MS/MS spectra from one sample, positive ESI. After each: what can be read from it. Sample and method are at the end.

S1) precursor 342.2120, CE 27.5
# major, > 20 %
57.0707 [C4H9+], 85.0290 [C4H5O2+], 89.0601 [C4H9O2+], 101.0963 [C6H13O+], 107.0705 [C4H11O3+], 137.0596 [C8H9O2+], 163.1327 [C8H19O3+]
# moderate, 5–20 %
55.0551 [C4H7+], 97.0286 [C5H5O2+], 175.0755 [C11H11O2+]
Assignment: Likely CCCCOCCOCCOC1OC(CO)C(O)C(O)C1O or a close isomer (C14H28O8, [M+NH4]+). (p = 0.71).
Chance of each structure for C14H28O8 [M+NH4]+: 71% CCCCOCCOCCOC1OC(CO)C(O)C(O)C1O; 29% none of these

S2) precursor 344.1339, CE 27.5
# major, > 20 %
119.0493 [C8H7O+], 147.0440 [C9H7O2+], 165.0545 [C9H9O3+]
# moderate, 5–20 %
85.0289 [C4H5O2+], 91.0547 [C7H7+]
# minor, ≤ 5 %
69.0342 [C4H5O+], 97.0288 [C5H5O2+]
Assignment: Tentatively Coumaroyl Hexoside, O=C(C=Cc1ccc(O)cc1)OC1OC(CO)C(O)C(O)C1O or a related isomer (C15H18O8, [M+NH4]+). (p = 0.55).
Chance of each structure for C15H18O8 [M+NH4]+: 55% Coumaroyl Hexoside, O=C(C=Cc1ccc(O)cc1)OC1OC(CO)C(O)C(O)C1O; 5% O=C(C=Cc1ccccc1O)OC1OC(CO)C(O)C(O)C1O; 4% O=C(C=Cc1ccc(O)cc1)OCC1OC(O)C(O)C(O)C1O; 4% O=C(O)C=Cc1ccc(OC2OC(CO)C(O)C(O)C2O)cc1; 32% none of these

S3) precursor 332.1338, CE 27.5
# major, > 20 %
69.0342 [C4H5O+], 85.0289 [C4H5O2+], 97.0288 [C5H5O2+], 107.0495 [C7H7O+]
# moderate, 5–20 %
61.0292 [C2H5O2+], 81.0341 [C5H5O+], 109.0288 [C6H5O2+], 127.0389 [C6H7O3+], 145.0495 [C6H9O4+], 180.0866 [C6H14NO5+]
Assignment: Tentatively O=C(O)Cc1ccc(OC2OC(CO)C(O)C(O)C2O)cc1 or a related isomer (C14H18O8, [M+NH4]+). (p = 0.50).
Chance of each structure for C14H18O8 [M+NH4]+: 25% O=C(O)Cc1ccc(OC2OC(CO)C(O)C(O)C2O)cc1; 5% O=C(Cc1ccc(O)cc1)OC1OC(CO)C(O)C(O)C1O (in silico); 4% 2-Hydroxyphenylacetic acid O-b-glucoside, O=C(O)Cc1ccccc1OC1OC(CO)C(O)C(O)C1O; 4% Mandelic acid O-Glucopyranoside, O=C(O)C(OC1OC(CO)C(O)C(O)C1O)c1ccccc1; 62% none of these

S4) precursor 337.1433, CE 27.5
# major, > 20 %
57.0707 [C4H9+], 59.9910 [CH2NS+], 88.0220 [C3H6NS+], 89.0601, 116.0529 [C5H10NS+], 172.1152 [C9H18NS+]
# moderate, 5–20 %
55.0550 [C4H7+], 72.0814 [C4H10N+], 148.0244 [C5H10NS2+], 151.0964
Assignment: Best ion formula, uncertain: C14H29N2OS3+. (p = 0.50).

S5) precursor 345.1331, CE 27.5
# major, > 20 %
69.0706 [C5H9+], 81.0704 [C6H9+], 161.0596 [C10H9O2+], 183.1378
# moderate, 5–20 %
69.0342 [C4H5O+], 99.0807 [C6H11O+], 121.1013 [C9H13+], 139.1117 [C9H15O+], 203.0702 [C12H11O3+], 285.1119 [C17H17O4+ loss of C2H4O2]
Assignment: Ion C19H21O6+, likely [M+H]+ of C19H20O6; structure open. (p = 0.84).
Chance of each structure for C19H20O6 [M+H]+: 5% COc1cc(C2Oc3c(OC)cc(C(C)=O)cc3C2CO)ccc1O; 4% COc1cc(C2Oc3c(O)cc(C=CCO)cc3C2CO)ccc1O; 4% COc1cc(C2Oc3c(OC)cccc3C2COC(C)=O)ccc1O; 87% none of these

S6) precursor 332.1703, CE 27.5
# major, > 20 %
69.0342 [C4H5O+], 85.0289 [C4H5O2+], 97.0287 [C5H5O2+], 107.0495 [C7H7O+]
# moderate, 5–20 %
111.0444 [C6H7O2+], 127.0388 [C6H7O3+], 135.0806 [C9H11O+], 145.0497 [C6H9O4+], 153.0545 [C8H9O3+], 219.1018 [C13H15O3+]
Assignment: Tentatively OCCCc1ccc(OC2OC(CO)C(O)C(O)C2O)cc1 or a related isomer (C15H22O7, [M+NH4]+). (p = 0.52).
Chance of each structure for C15H22O7 [M+NH4]+: 24% OCCCc1ccc(OC2OC(CO)C(O)C(O)C2O)cc1; 4% OCC1OC(OCCCc2ccc(O)cc2)C(O)C(O)C1O; 72% none of these

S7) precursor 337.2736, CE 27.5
# major, > 20 %
55.0550 [C4H7+], 57.0344 [C3H5O+], 67.0549 [C5H7+], 69.0705 [C5H9+], 79.0548 [C6H7+], 81.0704 [C6H9+], 93.0703 [C7H9+], 95.0859 [C7H11+], 109.1015 [C8H13+], 337.2729 [C21H37O3+ precursor]
Assignment: A weak lead: MG 18:2, C21H38O4, [M+H-H2O]+. (p = 0.70).

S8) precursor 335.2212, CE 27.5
# major, > 20 %
55.0187 [C3H3O+], 79.0548 [C6H7+], 81.0705 [C6H9+], 83.0498 [C5H7O+], 91.0547 [C7H7+], 93.0703 [C7H9+], 105.0702 [C8H9+], 111.0443 [C6H7O2+], 117.0699 [C9H9+], 131.0857 [C10H11+]
Assignment: Ion C20H31O4+, likely [M+H]+ of C20H30O4; structure open. (p = 0.75).

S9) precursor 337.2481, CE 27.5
# major, > 20 %
137.0596 [C8H9O2+]
# minor, ≤ 5 %
122.0361
Assignment: Best ion formula, uncertain: C19H33N2O3+. (p = 0.60).
Chance of each structure: 13% 11-amino-N-[(4-hydroxy-3-methoxyphenyl)methyl]undecanamide, COc1cc(CNC(=O)CCCCCCCCCCN)ccc1O as [M+H]+; 3% Homocapsaicin, COc1cc(CNC(=O)CCCCCC=CC(C)C)ccc1O as [M+NH4]+; 84% none of these

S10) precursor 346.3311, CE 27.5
# major, > 20 %
70.0658 [C4H8N+], 88.0762 [C4H10NO+], 102.0916 [C5H12NO+], 284.2943 [C18H38NO+ loss of C2H6O2], 346.3311 [C20H44NO3+ precursor]
# moderate, 5–20 %
57.0707 [C4H9+]
# minor, ≤ 5 %
58.0658 [C3H8N+], 71.0862 [C5H11+], 328.3200
Assignment: Tentatively 2-[2-(2-hydroxyethoxy)ethyl-tetradecylamino]ethanol, CCCCCCCCCCCCCCN(CCO)CCOCCO or a related isomer (C20H43NO3, [M+H]+). (p = 0.53).
Chance of each structure for C20H43NO3 [M+H]+: 53% 2-[2-(2-hydroxyethoxy)ethyl-tetradecylamino]ethanol, CCCCCCCCCCCCCCN(CCO)CCOCCO; 47% none of these

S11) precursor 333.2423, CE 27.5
# major, > 20 %
55.0550 [C4H7+], 67.0549 [C5H7+], 69.0706 [C5H9+], 79.0546 [C6H7+], 91.0546 [C7H7+], 92.0868, 105.0701 [C8H9+], 107.0494 [C7H7O+], 119.0855 [C9H11+], 161.0964 [C11H13O+]
Assignment: A weak lead: FA 20:5;O methyl ester, C21H32O3, [M+H]+. (p = 0.54).

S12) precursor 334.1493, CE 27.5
# major, > 20 %
137.0233 [C7H5O3+], 137.0596 [C8H9O2+]
# moderate, 5–20 %
85.0289 [C4H5O2+], 111.0442 [C6H7O2+], 122.0362, 155.0337 [C7H7O4+]
# minor, ≤ 5 %
93.0338 [C6H5O+], 97.0287 [C5H5O2+]
Assignment: Tentatively vanilloloside, COc1cc(CO)ccc1OC1OC(CO)C(O)C(O)C1O or a related isomer (C14H20O8, [M+NH4]+). Class: Organooxygen compounds. (p = 0.51).
Chance of each structure for C14H20O8 [M+NH4]+: 17% vanilloloside, COc1cc(CO)ccc1OC1OC(CO)C(O)C(O)C1O; 83% none of these

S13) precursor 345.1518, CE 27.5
# major, > 20 %
287.1096 [C11H20NaO7+ loss of C3H6O], 345.1513 [C14H26NaO8+ precursor]
# moderate, 5–20 %
137.0594 [C8H9O2+], 163.0386 [C9H7O3+]
# minor, ≤ 5 %
164.0423, 165.0443
Assignment: Ion C14H26NaO8+, likely [M+Na]+ of C14H26O8; structure open. (p = 0.88).

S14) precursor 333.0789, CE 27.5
# major, > 20 %
333.0789 [C11H18NaO10+ precursor]
# moderate, 5–20 %
171.0762, 315.0683 [C11H16NaO9+ loss of H2O]
# minor, ≤ 5 %
101.0711, 123.0552, 125.0713, 136.0619, 171.0267 [C5H8NaO5+], 185.0424 [C6H10NaO5+], 245.0623
Assignment: Best ion formula, uncertain: C11H18NaO10+. (p = 0.79).

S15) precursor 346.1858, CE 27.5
# major, > 20 %
85.0289 [C4H5O2+], 107.0494 [C7H7O+], 149.0960 [C10H13O+]
# moderate, 5–20 %
69.0342 [C4H5O+], 97.0287 [C5H5O2+], 131.0854 [C10H11+], 145.0497 [C6H9O4+]
# minor, ≤ 5 %
127.0391 [C6H7O3+]
Assignment: Tentatively Rhododendrin, CC(CCc1ccc(O)cc1)OC1OC(CO)C(O)C(O)C1O or a related isomer (C16H24O7, [M+NH4]+). Class: Fatty Acyls. (p = 0.69).
Chance of each structure for C16H24O7 [M+NH4]+: 69% Rhododendrin, CC(CCc1ccc(O)cc1)OC1OC(CO)C(O)C(O)C1O; 6% CC(O)CCc1ccc(OC2OC(CO)C(O)C(O)C2O)cc1; 25% none of these

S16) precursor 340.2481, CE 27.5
# major, > 20 %
55.0550 [C4H7+], 69.0706 [C5H9+], 79.0547 [C6H7+], 97.1015 [C7H13+], 291.1949 [C18H27O3+ loss of CH7NO]
# moderate, 5–20 %
67.0549 [C5H7+], 81.0704 [C6H9+], 83.0861 [C6H11+], 91.0546 [C7H7+], 93.0702 [C7H9+]
Assignment: A weak lead: FA 18:4;O2 methyl ester, C19H30O4, [M+NH4]+. (p = 0.50).

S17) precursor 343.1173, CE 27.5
# major, > 20 %
137.0595 [C8H9O2+], 205.0645 [C15H9O+], 222.0673 [C15H10O2+•], 233.0593 [C16H9O2+], 237.0906 [C16H13O2+], 250.0618 [C16H10O3+•], 265.0853 [C17H13O3+ loss of C2H6O3], 293.0804 [C18H13O4+ loss of CH6O2], 307.0957 [C19H15O4+ loss of 2 H2O], 325.1066 [C19H17O5+ loss of H2O]
Assignment: Tentatively Decarboxylated 8,5'-diferulic acid, COc1cc(C=Cc2cc(C=CC(=O)O)cc(OC)c2O)ccc1O or a related isomer (C19H18O6, [M+H]+). (p = 0.53).
Chance of each structure for C19H18O6 [M+H]+: 8% Decarboxylated 8,5'-diferulic acid, COc1cc(C=Cc2cc(C=CC(=O)O)cc(OC)c2O)ccc1O; 8% COc1cc(C=Cc2cc(O)c(OC)cc2C=CC(=O)O)ccc1O; 84% none of these

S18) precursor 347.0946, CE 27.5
# major, > 20 %
315.0687 [C11H16NaO9+ loss of CH4O], 347.0947 [C12H20NaO10+ precursor]
# minor, ≤ 5 %
245.0633 [C8H14NaO7+]
Assignment: Best ion formula, uncertain: C12H20NaO10+. (p = 0.85).

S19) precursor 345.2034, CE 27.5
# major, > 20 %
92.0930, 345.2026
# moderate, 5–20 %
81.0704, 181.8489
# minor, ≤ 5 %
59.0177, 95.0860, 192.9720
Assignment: By mass alone: 95.0860 C7H11+, 81.0704 C6H9+.

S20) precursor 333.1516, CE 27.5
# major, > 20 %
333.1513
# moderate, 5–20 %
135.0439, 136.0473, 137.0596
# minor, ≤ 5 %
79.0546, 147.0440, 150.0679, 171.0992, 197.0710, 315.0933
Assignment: Mass differences fit C6H10O5 to 171.0992. By mass alone: 79.0546 C6H7+.

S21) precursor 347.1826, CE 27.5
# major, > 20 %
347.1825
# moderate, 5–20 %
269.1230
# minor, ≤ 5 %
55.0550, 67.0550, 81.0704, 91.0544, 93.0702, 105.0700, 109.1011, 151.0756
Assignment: By mass alone: 151.0756 C9H11O2+, 109.1011 C8H13+, 105.0700 C8H9+, 93.0702 C7H9+, 91.0544 C7H7+, 81.0704 C6H9+. Often a marker: 91.0544 (benzyl or tropylium); isomers are possible.

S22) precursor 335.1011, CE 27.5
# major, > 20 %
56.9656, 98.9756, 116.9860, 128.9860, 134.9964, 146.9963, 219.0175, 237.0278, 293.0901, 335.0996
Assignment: Reads as calcium adduct ion (CaC12H23O8+). (p = 0.69).

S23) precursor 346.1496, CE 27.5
# major, > 20 %
69.0342 [C4H5O+], 85.0289 [C4H5O2+], 97.0287 [C5H5O2+], 107.0494 [C7H7O+], 145.0494 [C6H9O4+]
# moderate, 5–20 %
61.0291 [C2H5O2+], 81.0340 [C5H5O+], 109.0287 [C6H5O2+], 127.0391 [C6H7O3+], 149.0598 [C9H9O2+]
Assignment: Tentatively O=C(O)CCc1ccc(OC2OC(CO)C(O)C(O)C2O)cc1 or a related isomer (C15H20O8, [M+NH4]+). Class: Organooxygen compounds. (p = 0.56).
Chance of each structure for C15H20O8 [M+NH4]+: 56% O=C(O)CCc1ccc(OC2OC(CO)C(O)C(O)C2O)cc1; 11% COC(=O)Cc1ccc(OC2OC(CO)C(O)C(O)C2O)cc1; 4% Dihydromelilotoside, O=C(O)CCc1ccccc1OC1OC(CO)C(O)C(O)C1O; 29% none of these

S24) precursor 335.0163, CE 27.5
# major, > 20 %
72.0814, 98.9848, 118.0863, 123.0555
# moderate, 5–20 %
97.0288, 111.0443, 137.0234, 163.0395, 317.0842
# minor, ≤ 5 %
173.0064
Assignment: By mass alone: 123.0555 C6H7N2O+, 118.0863 C5H12NO2+, 111.0443 C6H7O2+, 97.0288 C5H5O2+.

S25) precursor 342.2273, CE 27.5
# major, > 20 %
55.0550 [C4H7+], 67.0549 [C5H7+], 69.0705 [C5H9+], 79.0547 [C6H7+], 81.0704 [C6H9+], 91.0546 [C7H7+], 95.0495 [C6H7O+], 97.1015 [C7H13+], 121.0284 [C7H5O2+], 159.0803 [C11H11O+]
Assignment: Ion C18H32NO5+, likely [M+NH4]+ of C18H28O5; structure open. (p = 0.88).

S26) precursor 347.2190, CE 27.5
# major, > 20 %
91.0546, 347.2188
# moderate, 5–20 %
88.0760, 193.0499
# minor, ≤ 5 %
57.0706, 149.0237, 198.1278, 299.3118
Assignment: By mass alone: 91.0546 C7H7+, 88.0760 C4H10NO+. Often a marker: 91.0546 (benzyl or tropylium); isomers are possible.

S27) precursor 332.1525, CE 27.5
# major, > 20 %
79.0548 [C6H7+], 91.0546 [C7H7+], 93.0703 [C7H9+], 105.0702 [C8H9+], 119.0855 [C9H11+], 121.1013 [C9H13+], 122.0271 [C3H8NO2S+], 131.0854 [C10H11+], 133.1012 [C10H13+], 175.1117 [C12H15O+]
Assignment: Ion C15H26NO5S+, likely [M+H]+ of C15H25NO5S; structure open. (p = 0.75).

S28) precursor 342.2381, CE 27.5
# major, > 20 %
70.0658 [C4H8N+]
# moderate, 5–20 %
86.0969 [C5H12N+], 183.1490 [C10H19N2O+], 211.1439 [C11H19N2O2+], 342.2380 [C17H32N3O4+ precursor]
Assignment: Tentatively diprotin A, CCC(C)C(N)C(=O)N1CCCC1C(=O)NC(C(=O)O)C(C)CC or a related isomer (C17H31N3O4, [M+H]+). (p = 0.60).
Chance of each structure for C17H31N3O4 [M+H]+: 60% diprotin A, CCC(C)C(N)C(=O)N1CCCC1C(=O)NC(C(=O)O)C(C)CC; 4% Ile-Pro-Leu, CCC(C)C(N)C(=O)N1CCCC1C(=O)NC(CC(C)C)C(=O)O; 3% Leu-Pro-Ile, CCC(C)C(NC(=O)C1CCCN1C(=O)C(N)CC(C)C)C(=O)O; 33% none of these

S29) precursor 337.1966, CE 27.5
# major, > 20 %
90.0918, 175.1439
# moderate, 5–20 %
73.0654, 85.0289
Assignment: Mass differences fit C6H10O5 to 175.1439. Candidate ion formulas, none certain: C14H29N2O7+ 0.63. Assuming C14H29N2O7+: main product ions: 175.1439 C8H19N2O2+, 90.0918 C4H12NO+, 85.0289 C4H5O2+, 73.0654 C4H9O+.

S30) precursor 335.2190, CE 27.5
# major, > 20 %
335.2188 [C18H32NaO4+ precursor]
# minor, ≤ 5 %
79.0547 [C6H7+], 81.0701 [C6H9+], 91.0549 [C7H7+], 95.0861 [C7H11+], 107.0856 [C8H11+], 119.0858 [C9H11+], 121.1010 [C9H13+], 133.8446, 194.1176
Assignment: Best ion formula, uncertain: C18H32NaO4+. (p = 0.51).

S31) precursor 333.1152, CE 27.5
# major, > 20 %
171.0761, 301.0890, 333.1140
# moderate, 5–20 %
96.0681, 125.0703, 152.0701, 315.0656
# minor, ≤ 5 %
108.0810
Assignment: Mass differences fit CH4O to 301.0890. By mass alone: 171.0761 C7H11N2O3+.

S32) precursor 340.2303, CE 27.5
# major, > 20 %
105.0702 [C8H9+], 133.0648 [C9H9O+], 135.0804 [C9H11O+], 178.1225 [C11H16NO+]
# moderate, 5–20 %
79.0548 [C6H7+], 134.0727 [C9H10O+•], 151.0754 [C9H11O2+], 165.0369 [C9H9OS+], 295.1725 [C17H27O2S+ loss of C2H7N]
# minor, ≤ 5 %
179.0527 [C10H11OS+]
Assignment: Ion C19H34NO2S+, likely [M+H]+ of C19H33NO2S; structure open. (p = 0.80).

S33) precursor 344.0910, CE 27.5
# major, > 20 %
69.0342 [C4H5O+], 85.0289 [C4H5O2+], 97.0287 [C5H5O2+]
# moderate, 5–20 %
101.0599 [C5H9O2+], 115.0391 [C5H7O3+], 127.0389 [C6H7O3+], 129.0545 [C6H9O3+], 145.0494 [C6H9O4+], 259.0809 [C9H13N3O6+•], 344.0904 [C13H18N3O6S+ precursor]
Assignment: Ion C13H18N3O6S+, likely [M+H]+ of C13H17N3O6S; structure open. (p = 0.76).

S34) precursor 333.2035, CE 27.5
# major, > 20 %
315.1943 [C18H28NaO3+ loss of H2O], 333.2031 [C18H30NaO4+ precursor]
# minor, ≤ 5 %
57.0708 [C4H9+], 88.0466, 88.0765, 175.0470, 221.1317, 284.2358, 285.2964, 315.2300
Assignment: Best ion formula, uncertain: C18H30NaO4+. (p = 0.51).

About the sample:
Study organism: Alsophila spinulosa
Mass spectrometer: Q Exactive
Study: Reference metabolome of Alsophila spinulosa, several tissues, redundant spectra removed
